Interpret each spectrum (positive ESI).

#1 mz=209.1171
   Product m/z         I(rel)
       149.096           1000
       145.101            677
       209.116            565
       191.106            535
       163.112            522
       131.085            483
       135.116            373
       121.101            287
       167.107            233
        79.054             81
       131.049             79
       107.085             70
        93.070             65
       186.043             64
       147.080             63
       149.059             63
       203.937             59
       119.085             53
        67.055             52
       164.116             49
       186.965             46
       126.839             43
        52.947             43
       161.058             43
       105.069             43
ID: [M+H-H2O]+ of C12H18O4; a weak lead is 12-hydroxyjasmonic acid, O=C(O)CC1CCC(=O)C1CC=CCCO or something close to it. Observed at 161 s.
Peak formulas, by exact mass: 67.055 C5H7+ | 79.054 C6H7+ | 93.070 C7H9+ | 105.069 C8H9+ | 107.085 C8H11+ | 119.085 C9H11+ (C3H6O3 lost) | 121.101 C9H13+ (C3H4O3 lost) | 131.049 C9H7O+ (C3H10O2 lost) | 131.085 C10H11+ (C2H6O3 lost) | 135.116 C10H15+ (C2H2O3 lost) | 145.101 C11H13+ (CH2O2 + H2O lost) | 147.080 C10H11O+ (C2H6O2 lost) | 149.059 C9H9O2+ (C3H8O lost) | 149.096 C10H13O+ (C2H4O2 lost) | 163.112 C11H15O+ (CH2O2 lost) | 167.107 C10H15O2+ (C2H2O lost) | 191.106 C12H15O2+ (H2O lost) | 209.116 C12H17O3+ (precursor)
Structure candidates for C12H18O4 [M+H-H2O]+, most likely first: 12-hydroxyjasmonic acid, O=C(O)CC1CCC(=O)C1CC=CCCO 0.22 | 4'-hydroxyjasmonic acid, CC(O)C=CCC1C(=O)CCC1CC(=O)O 0.06 | not listed 0.72

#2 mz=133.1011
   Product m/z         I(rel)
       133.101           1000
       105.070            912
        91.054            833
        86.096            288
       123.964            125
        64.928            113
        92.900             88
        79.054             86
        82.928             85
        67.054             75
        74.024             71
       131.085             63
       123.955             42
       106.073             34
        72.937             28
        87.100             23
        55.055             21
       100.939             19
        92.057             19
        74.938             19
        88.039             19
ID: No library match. Formula: undetermined. Losses from the precursor: C2H4 to 105.070, C3H6 to 91.054. Fragments with one fitting formula: 131.085 C10H11+, 105.070 C8H9+, 91.054 C7H7+, 79.054 C6H7+, 67.054 C5H7+. Often a marker: 91.054 (benzyl or tropylium); isomers are possible. Observed at 165 s.

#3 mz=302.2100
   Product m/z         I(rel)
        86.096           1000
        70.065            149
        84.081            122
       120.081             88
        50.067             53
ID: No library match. Ranked ion formulas (unconfirmed): C19H28NO2+ 0.47. Fragments with one fitting formula: 120.081 C8H10N+, 86.096 C5H12N+, 84.081 C5H10N+, 70.065 C4H8N+. Often a marker: 86.096 (leucine or isoleucine immonium); isomers are possible. Observed at 162 s.

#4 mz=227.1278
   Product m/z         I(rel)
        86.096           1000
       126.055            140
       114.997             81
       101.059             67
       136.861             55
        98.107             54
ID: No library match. Formula: undetermined. Fragments with one fitting formula: 101.059 C5H9O2+, 86.096 C5H12N+. Often a marker: 86.096 (leucine or isoleucine immonium); isomers are possible. Observed at 162 s.

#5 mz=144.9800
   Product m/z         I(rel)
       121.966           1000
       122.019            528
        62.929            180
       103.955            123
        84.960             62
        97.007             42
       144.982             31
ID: Likely inorganic or metal-containing ion. Observed at 155 s.

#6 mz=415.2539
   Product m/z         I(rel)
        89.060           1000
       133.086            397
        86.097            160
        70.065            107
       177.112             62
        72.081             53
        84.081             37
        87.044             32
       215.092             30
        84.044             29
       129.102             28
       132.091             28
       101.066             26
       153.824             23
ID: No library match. Ranked ion formulas (unconfirmed): C19H35N4O6+ 0.22. Fragments with one fitting formula: 133.086 C6H13O3+, 89.060 C4H9O2+, 86.097 C5H12N+, 72.081 C4H10N+, 70.065 C4H8N+. Often a marker: 133.086 (polyethylene glycol unit), 89.060 (polyethylene glycol unit), 86.097 (leucine or isoleucine immonium); isomers are possible. Observed at 157 s.

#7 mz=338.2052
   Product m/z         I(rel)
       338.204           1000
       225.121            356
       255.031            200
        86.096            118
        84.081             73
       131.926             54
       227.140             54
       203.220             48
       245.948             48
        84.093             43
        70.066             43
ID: Tentative composition C15H29N3NaO4+. Observed at 164 s.
Peak formulas, by exact mass: 70.066 C4H8N+ | 84.081 C5H10N+ | 86.096 C5H12N+ | 225.121 C9H18N2NaO3+ | 338.204 C15H29N3NaO4+ (precursor)

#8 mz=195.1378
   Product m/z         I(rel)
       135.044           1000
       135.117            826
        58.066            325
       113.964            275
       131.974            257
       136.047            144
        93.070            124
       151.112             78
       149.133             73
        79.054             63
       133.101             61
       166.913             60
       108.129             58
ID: Ion C12H19O2+, likely [M+H]+ of C12H18O2; structure open. Observed at 162 s.

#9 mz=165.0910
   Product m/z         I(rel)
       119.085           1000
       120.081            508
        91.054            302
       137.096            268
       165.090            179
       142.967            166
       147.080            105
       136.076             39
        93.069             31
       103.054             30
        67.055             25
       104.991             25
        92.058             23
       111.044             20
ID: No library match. Formula: undetermined. Losses from the precursor: H2O to 147.080, CO to 137.096, CH2O2 to 119.085. Fragments with one fitting formula: 137.096 C9H13O+, 120.081 C8H10N+, 119.085 C9H11+, 91.054 C7H7+. Often a marker: 120.081 (phenylalanine immonium), 91.054 (benzyl or tropylium); isomers are possible. Observed at 164 s.

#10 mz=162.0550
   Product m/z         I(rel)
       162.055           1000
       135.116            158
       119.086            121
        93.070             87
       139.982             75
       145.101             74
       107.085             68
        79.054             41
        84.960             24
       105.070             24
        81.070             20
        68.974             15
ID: Tentative composition C9H8NO2+. Observed at 167 s.

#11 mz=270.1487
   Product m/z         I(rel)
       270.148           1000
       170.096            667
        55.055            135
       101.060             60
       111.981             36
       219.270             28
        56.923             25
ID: Ion C17H20NO2+, likely [M]+ of C17H20NO2; structure open. Observed at 169 s.
Peak formulas, by exact mass: 55.055 C4H7+ | 101.060 C5H9O2+ | 170.096 C12H12N+ | 270.148 C17H20NO2+ (precursor)
Structure candidates for C17H20NO2 [M]+, most likely first: O=C(O)CCCC[n+]1ccc(Cc2ccccc2)cc1 (in silico) 0.09 | O=C(O)CCCC[n+]1cccc(Cc2ccccc2)c1 (in silico) 0.08 | not listed 0.83

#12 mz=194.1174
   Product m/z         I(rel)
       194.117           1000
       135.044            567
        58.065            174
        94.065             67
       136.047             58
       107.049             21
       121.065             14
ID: [M]+ of C11H16NO2; best candidate, uncertain: (4-carboxyphenyl)methyl-trimethylazanium, C[N+](C)(C)Cc1ccc(C(=O)O)cc1. Observed at 168 s.
Peak formulas, by exact mass: 58.065 C3H8N+ | 94.065 C6H8N+ | 135.044 C8H7O2+ (C3H9N lost) | 194.117 C11H16NO2+ (precursor)
Structure candidates for C11H16NO2 [M]+, most likely first: (4-carboxyphenyl)methyl-trimethylazanium, C[N+](C)(C)Cc1ccc(C(=O)O)cc1 0.57 | (3-carboxyphenyl)methyl-trimethylazanium, C[N+](C)(C)Cc1cccc(C(=O)O)c1 0.06 | not listed 0.37

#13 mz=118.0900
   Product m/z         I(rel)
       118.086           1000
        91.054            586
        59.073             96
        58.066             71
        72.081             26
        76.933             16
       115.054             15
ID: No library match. Formula: undetermined. Observed at 164 s.

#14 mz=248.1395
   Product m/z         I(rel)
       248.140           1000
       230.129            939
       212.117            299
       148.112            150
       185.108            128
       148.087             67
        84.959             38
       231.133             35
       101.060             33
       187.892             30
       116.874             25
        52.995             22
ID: Ion C13H18N3O2+, likely [M+H]+ of C13H17N3O2; structure open. Observed at 166 s.
Peak formulas, by exact mass: 148.087 C8H10N3+ | 148.112 C10H14N+ | 185.108 C12H13N2+ (CH5NO2 lost) | 212.117 C13H14N3+ (2 H2O lost) | 230.129 C13H16N3O+ (H2O lost) | 248.140 C13H18N3O2+ (precursor)
Structure candidates for C13H17N3O2 [M+H]+, most likely first: OC12ONC(c3ccccn3)C1N1CCC2CC1 0.06 | 5-[(3-cyano-4,6-dimethyl-2-pyridinyl)amino]pentanoic acid, Cc1cc(C)c(C#N)c(NCCCCC(=O)O)n1 0.04 | not listed 0.90

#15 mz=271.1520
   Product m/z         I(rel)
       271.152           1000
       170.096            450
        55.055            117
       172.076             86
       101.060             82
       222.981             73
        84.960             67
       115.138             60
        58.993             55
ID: Ion C17H20NO2+, likely [M]+ of C17H20NO2; structure open. The selected precursor is its M+1 isotope peak. Observed at 168 s.

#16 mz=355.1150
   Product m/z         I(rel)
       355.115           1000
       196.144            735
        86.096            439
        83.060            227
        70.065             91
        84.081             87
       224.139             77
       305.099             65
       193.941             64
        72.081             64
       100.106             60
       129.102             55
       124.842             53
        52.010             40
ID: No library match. Formula: undetermined. Fragments with one fitting formula: 86.096 C5H12N+, 84.081 C5H10N+, 83.060 C4H7N2+, 72.081 C4H10N+, 70.065 C4H8N+. Often a marker: 86.096 (leucine or isoleucine immonium); isomers are possible. Observed at 161 s.

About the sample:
Organism or sample type: Rattus
Acquired on: Q Exactive
Preparation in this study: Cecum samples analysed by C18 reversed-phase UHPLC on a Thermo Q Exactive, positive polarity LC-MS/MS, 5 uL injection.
Material: cecum
Method: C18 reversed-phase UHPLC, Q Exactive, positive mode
Project: SEED - Rat Cecum
